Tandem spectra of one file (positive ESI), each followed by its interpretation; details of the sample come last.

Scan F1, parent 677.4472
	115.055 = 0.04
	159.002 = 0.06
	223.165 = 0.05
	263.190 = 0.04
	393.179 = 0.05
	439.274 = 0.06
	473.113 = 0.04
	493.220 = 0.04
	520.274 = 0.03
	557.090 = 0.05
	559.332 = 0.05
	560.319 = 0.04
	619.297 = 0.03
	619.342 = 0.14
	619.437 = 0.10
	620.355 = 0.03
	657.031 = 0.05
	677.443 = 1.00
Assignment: Tentative composition C33H66NaO12+. Another ion of the same compound would help confirm this. RT = 416 s

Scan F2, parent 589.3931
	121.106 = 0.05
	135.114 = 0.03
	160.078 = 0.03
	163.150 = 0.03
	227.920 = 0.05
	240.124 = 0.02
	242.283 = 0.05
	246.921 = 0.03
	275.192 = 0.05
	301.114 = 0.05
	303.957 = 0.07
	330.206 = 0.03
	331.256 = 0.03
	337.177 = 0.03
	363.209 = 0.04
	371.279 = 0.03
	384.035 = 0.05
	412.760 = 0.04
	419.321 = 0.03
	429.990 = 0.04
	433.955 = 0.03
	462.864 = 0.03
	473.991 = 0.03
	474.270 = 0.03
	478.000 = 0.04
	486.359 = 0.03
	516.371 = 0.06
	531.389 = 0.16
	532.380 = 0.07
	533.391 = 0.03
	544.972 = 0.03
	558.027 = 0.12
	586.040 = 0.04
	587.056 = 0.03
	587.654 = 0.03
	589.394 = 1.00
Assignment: Tentative composition C29H58NaO10+. Another ion of the same compound would help confirm this. RT = 418 s

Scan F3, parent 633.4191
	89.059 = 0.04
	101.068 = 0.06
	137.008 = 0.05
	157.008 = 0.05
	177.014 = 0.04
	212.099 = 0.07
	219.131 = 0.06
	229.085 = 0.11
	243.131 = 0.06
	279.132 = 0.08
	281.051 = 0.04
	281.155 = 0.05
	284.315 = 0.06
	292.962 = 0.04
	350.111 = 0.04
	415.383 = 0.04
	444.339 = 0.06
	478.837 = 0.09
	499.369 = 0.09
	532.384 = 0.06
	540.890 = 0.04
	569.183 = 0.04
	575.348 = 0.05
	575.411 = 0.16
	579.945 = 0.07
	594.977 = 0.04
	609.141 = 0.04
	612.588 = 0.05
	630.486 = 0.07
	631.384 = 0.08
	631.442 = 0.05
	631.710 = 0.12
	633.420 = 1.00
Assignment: Tentative composition C31H62NaO11+. A better scan would help confirm this. RT = 418 s

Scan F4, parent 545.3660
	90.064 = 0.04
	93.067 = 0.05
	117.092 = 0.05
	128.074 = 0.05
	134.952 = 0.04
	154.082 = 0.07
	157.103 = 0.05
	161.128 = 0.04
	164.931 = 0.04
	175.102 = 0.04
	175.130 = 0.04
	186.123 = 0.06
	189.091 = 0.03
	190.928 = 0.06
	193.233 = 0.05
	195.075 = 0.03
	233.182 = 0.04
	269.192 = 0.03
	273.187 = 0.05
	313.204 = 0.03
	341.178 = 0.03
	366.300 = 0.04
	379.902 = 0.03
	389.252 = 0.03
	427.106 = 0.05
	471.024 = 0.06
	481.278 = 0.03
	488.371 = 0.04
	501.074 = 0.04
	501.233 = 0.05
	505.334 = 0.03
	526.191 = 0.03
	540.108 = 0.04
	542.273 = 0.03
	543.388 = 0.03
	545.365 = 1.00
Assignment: Tentative composition C27H54NaO9+. Another ion of the same compound would help confirm this. RT = 419 s

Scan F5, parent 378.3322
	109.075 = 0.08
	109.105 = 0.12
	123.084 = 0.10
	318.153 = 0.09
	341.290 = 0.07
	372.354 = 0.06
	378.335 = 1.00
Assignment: Tentative composition C22H45NNaO2+. Another ion of the same compound would help confirm this. RT = 431 s

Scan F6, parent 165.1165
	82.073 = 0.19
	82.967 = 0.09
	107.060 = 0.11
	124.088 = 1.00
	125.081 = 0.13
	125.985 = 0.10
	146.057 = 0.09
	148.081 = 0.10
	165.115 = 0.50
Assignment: Unassigned. RT = 446 s

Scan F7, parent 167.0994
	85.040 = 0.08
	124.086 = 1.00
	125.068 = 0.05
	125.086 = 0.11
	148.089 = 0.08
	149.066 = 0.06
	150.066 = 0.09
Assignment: No annotation. RT = 482 s

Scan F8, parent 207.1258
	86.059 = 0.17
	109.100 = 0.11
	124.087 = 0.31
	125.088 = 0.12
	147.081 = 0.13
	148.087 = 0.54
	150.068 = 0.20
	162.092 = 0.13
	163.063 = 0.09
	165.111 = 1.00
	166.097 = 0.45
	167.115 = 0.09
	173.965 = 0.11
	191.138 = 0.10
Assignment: Small ions: 86.059 C4H8NO+. RT = 530 s

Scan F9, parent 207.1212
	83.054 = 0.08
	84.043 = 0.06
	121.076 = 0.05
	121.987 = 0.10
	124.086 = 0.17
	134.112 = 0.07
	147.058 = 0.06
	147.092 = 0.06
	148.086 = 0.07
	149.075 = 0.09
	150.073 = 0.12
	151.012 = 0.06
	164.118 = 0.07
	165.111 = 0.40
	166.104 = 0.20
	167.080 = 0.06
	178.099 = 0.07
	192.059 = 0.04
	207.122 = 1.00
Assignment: Tentative composition C8H16N4NaO+. Another ion of the same compound would help confirm this. RT = 532 s

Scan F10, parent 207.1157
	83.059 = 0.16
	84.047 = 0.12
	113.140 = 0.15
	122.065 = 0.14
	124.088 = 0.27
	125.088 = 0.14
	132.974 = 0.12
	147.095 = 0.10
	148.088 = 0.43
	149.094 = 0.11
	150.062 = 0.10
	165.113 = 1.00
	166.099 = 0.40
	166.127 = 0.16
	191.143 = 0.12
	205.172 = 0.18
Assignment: Mass differences fit C2H4O2 to 147.095. RT = 534 s

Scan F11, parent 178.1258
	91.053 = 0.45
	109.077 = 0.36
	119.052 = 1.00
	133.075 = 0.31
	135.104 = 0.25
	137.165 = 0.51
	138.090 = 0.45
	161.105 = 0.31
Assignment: Mass differences fit C3H9N to 119.052. RT = 556 s

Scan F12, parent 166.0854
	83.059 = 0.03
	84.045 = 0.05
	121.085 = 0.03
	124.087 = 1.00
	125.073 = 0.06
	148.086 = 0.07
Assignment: Tentative composition C9H12NO2+. A better scan would help confirm this. RT = 562 s

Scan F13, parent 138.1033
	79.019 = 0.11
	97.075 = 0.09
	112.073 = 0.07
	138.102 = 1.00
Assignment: Tentative composition C7H12N3+. A better scan would help confirm this. RT = 574 s

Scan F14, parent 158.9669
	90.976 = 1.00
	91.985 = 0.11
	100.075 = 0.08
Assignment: Likely inorganic or metal-containing ion. A better scan would help confirm this. RT = 589 s

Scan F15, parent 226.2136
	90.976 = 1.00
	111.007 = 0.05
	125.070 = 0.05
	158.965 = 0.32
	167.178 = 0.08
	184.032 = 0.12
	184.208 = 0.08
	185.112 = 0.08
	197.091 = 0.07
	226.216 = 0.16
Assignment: Small ions: 167.178 C12H23+. RT = 613 s

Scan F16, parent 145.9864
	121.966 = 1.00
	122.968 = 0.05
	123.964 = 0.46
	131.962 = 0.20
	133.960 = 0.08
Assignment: Likely inorganic or metal-containing ion. RT = 626 s

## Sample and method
Source: Homo sapiens
MS platform: maXis
Study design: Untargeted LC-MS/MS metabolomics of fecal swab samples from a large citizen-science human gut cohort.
Material: feces
Clinical group: unhealthy (not otherwise specified)
Extract: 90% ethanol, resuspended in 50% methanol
Data set: AmericanGut3K dataset
Tags: Fecal
